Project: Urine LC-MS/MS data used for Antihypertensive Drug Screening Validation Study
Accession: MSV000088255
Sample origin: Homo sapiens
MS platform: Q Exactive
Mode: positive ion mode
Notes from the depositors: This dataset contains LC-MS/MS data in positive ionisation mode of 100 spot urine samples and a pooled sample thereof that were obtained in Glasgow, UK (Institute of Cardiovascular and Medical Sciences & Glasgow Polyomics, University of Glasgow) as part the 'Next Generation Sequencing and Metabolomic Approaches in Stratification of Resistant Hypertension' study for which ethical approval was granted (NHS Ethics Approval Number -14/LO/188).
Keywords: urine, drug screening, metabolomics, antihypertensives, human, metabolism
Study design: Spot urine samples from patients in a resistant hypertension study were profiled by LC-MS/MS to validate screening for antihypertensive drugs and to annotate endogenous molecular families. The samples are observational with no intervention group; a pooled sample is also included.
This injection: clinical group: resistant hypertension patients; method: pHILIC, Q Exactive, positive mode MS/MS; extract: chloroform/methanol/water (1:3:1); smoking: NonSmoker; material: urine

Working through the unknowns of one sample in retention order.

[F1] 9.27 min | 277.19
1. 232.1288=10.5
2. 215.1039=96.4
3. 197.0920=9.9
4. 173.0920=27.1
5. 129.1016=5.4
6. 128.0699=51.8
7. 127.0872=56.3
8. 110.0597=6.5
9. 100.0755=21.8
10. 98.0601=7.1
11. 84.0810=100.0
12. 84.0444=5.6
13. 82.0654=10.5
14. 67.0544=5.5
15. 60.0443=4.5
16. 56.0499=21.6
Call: Low-mass fragments fit 110.0597 C6H8NO+, 100.0755 C5H10NO+, 98.0601 C5H8NO+, 84.0810 C5H10N+, 84.0444 C4H6NO+, 82.0654 C5H8N+, 67.0544 C5H7+, 56.0499 C3H6N+. Possible markers: 84.0810 (lysine or pipecolate immonium).

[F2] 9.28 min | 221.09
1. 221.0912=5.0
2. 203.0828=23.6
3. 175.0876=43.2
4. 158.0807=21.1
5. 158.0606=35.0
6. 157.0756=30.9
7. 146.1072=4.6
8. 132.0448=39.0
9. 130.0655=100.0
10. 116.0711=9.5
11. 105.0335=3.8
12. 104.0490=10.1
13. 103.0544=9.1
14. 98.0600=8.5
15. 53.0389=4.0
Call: Low-mass fragments fit 157.0756 C10H9N2+, 98.0600 C5H8NO+.

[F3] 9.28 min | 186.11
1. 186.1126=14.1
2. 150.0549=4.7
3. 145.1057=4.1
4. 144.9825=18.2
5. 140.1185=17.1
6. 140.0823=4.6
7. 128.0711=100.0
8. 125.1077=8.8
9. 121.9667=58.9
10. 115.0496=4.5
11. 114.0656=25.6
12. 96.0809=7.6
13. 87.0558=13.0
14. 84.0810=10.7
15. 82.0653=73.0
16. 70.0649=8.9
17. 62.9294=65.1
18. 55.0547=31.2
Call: Low-mass fragments fit 140.1185 C7H14N3+.

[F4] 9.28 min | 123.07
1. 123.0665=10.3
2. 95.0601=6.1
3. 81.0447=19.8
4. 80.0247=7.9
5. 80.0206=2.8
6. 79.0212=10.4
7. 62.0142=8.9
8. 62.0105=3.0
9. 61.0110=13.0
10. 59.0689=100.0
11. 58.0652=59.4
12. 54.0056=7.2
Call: Low-mass fragments fit 58.0652 C3H8N+.

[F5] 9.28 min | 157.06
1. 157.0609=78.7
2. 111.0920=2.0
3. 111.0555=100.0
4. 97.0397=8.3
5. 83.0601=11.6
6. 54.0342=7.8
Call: Low-mass fragments fit 111.0555 C5H7N2O+, 97.0397 C4H5N2O+, 83.0601 C4H7N2+, 54.0342 C3H4N+.

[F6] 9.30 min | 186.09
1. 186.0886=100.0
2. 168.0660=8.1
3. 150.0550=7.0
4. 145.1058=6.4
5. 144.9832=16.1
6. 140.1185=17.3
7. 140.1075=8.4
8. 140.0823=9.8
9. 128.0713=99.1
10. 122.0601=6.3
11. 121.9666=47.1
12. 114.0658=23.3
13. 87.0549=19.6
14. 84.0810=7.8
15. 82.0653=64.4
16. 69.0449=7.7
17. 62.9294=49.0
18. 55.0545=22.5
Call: Low-mass fragments fit 122.0601 C7H8NO+, 84.0810 C5H10N+, 82.0653 C5H8N+, 55.0545 C4H7+.

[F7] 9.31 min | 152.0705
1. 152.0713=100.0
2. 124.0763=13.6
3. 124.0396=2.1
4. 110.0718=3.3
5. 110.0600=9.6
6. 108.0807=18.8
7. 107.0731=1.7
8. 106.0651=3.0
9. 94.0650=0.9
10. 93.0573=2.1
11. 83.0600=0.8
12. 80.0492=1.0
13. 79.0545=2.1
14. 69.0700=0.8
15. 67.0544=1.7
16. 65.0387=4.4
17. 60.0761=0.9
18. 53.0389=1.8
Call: Low-mass fragments fit 124.0396 C6H6NO2+, 110.0600 C6H8NO+, 108.0807 C7H10N+, 106.0651 C7H8N+, 80.0492 C5H6N+, 79.0545 C6H7+, 67.0544 C5H7+, 65.0387 C5H5+, 53.0389 C4H5+.

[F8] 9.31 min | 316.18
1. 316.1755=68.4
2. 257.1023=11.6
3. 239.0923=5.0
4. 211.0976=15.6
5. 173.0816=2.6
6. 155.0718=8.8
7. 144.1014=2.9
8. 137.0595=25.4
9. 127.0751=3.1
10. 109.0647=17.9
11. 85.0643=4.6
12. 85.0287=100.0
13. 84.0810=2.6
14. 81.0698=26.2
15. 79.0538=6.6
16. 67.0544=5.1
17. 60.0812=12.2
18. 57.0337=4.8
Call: Low-mass fragments fit 109.0647 C7H9O+, 85.0287 C4H5O2+, 81.0698 C6H9+, 79.0538 C6H7+, 67.0544 C5H7+, 60.0812 C3H10N+. Possible markers: 85.0287 (the acylcarnitine marker).

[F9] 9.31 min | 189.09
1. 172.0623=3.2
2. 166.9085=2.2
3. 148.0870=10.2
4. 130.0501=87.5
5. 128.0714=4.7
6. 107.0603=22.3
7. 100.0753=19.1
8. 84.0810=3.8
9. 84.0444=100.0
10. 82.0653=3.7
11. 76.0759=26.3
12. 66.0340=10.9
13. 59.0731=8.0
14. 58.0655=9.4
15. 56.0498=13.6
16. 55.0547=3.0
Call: Low-mass fragments fit 148.0870 C8H10N3+, 66.0340 C4H4N+, 58.0655 C3H8N+, 56.0498 C3H6N+.

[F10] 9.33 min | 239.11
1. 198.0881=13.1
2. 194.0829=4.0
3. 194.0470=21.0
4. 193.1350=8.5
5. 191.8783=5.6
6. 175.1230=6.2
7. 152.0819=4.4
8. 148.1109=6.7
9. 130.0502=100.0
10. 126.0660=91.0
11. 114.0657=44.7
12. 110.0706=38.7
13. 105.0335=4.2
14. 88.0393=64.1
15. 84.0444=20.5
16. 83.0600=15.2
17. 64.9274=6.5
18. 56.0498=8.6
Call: Low-mass fragments fit 130.0502 C5H8NO3+, 126.0660 C5H8N3O+, 88.0393 C3H6NO2+, 84.0444 C4H6NO+, 83.0600 C4H7N2+, 56.0498 C3H6N+. Possible markers: 84.0444 (glutamate or glutamine fragment).

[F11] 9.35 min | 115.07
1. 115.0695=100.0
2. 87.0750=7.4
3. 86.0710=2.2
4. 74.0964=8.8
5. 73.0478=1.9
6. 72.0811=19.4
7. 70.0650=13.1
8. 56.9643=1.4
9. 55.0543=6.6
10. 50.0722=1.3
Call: Unknown.

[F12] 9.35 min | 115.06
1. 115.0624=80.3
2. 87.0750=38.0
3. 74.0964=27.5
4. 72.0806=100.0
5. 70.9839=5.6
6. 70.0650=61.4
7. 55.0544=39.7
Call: Not annotated.

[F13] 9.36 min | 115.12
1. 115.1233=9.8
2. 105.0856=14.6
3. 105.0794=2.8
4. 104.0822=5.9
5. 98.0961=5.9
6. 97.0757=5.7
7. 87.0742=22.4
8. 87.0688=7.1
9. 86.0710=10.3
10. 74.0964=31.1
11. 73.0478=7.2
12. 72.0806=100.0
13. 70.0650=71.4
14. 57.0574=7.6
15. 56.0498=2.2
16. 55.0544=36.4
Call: Unknown.

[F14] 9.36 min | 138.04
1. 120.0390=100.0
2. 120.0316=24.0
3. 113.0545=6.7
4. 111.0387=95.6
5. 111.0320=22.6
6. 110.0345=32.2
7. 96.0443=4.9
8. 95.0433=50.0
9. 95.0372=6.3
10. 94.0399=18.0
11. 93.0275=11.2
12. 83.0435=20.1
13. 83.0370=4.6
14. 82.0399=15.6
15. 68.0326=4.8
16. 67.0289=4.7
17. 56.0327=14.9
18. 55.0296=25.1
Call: Low-mass fragments fit 110.0345 C4H4N3O+, 94.0399 C4H4N3+, 82.0399 C3H4N3+.

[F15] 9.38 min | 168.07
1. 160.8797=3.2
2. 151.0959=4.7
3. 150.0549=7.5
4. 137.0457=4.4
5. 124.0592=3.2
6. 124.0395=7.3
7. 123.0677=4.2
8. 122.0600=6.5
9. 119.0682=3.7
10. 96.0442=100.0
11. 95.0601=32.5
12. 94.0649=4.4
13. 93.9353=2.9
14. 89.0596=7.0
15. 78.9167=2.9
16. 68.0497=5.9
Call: Low-mass fragments fit 95.0601 C5H7N2+, 89.0596 C4H9O2+.

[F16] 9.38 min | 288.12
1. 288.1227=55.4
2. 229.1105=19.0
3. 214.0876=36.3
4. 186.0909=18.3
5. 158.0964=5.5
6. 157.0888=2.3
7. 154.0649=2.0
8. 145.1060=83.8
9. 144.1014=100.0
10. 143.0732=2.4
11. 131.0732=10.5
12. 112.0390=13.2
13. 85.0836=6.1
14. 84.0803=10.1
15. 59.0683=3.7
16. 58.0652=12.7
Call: Low-mass fragments fit 158.0964 C11H12N+, 112.0390 C5H6NO2+, 58.0652 C3H8N+.

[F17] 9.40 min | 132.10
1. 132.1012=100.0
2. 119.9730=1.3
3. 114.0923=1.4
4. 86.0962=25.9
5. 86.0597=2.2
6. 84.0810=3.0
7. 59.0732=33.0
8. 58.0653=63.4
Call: Low-mass fragments fit 86.0962 C5H12N+, 58.0653 C3H8N+. Possible markers: 86.0962 (leucine or isoleucine immonium).

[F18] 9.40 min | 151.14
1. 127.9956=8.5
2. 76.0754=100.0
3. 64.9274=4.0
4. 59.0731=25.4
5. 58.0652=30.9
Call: Possibly a dimer of the ion at 76.0754.

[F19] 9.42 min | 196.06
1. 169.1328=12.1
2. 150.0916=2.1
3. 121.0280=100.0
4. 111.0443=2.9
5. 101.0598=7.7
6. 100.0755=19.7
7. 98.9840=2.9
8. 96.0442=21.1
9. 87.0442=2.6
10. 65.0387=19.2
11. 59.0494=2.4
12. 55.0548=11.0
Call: Low-mass fragments fit 121.0280 C7H5O2+, 101.0598 C5H9O2+, 96.0442 C5H6NO+, 65.0387 C5H5+.

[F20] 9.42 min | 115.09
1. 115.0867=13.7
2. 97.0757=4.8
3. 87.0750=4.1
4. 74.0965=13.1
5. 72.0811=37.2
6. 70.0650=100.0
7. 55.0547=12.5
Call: No annotation.

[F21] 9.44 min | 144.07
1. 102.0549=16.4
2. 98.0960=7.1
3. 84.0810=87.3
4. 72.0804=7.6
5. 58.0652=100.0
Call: Low-mass fragments fit 98.0960 C6H12N+, 84.0810 C5H10N+, 72.0804 C4H10N+. Possible markers: 84.0810 (lysine or pipecolate immonium).

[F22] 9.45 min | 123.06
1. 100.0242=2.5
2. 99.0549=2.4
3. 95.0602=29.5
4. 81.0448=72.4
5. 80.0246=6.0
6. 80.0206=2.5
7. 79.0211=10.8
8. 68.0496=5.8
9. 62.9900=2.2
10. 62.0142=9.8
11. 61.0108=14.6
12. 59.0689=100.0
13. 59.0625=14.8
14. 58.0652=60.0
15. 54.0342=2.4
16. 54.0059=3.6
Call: Low-mass fragments fit 58.0652 C3H8N+.

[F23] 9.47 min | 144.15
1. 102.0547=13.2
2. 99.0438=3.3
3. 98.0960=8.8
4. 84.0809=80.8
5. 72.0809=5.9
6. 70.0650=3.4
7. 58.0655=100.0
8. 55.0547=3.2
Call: Low-mass fragments fit 98.0960 C6H12N+, 84.0809 C5H10N+, 72.0809 C4H10N+, 58.0655 C3H8N+. Possible markers: 84.0809 (lysine or pipecolate immonium).

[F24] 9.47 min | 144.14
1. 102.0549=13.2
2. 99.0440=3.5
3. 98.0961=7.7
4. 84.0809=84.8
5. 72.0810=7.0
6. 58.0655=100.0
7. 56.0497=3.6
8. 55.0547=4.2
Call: Low-mass fragments fit 84.0809 C5H10N+, 72.0810 C4H10N+, 58.0655 C3H8N+. Possible markers: 84.0809 (lysine or pipecolate immonium).

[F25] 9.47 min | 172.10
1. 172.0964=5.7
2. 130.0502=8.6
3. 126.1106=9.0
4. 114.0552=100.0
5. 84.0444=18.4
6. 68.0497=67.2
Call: Unknown.
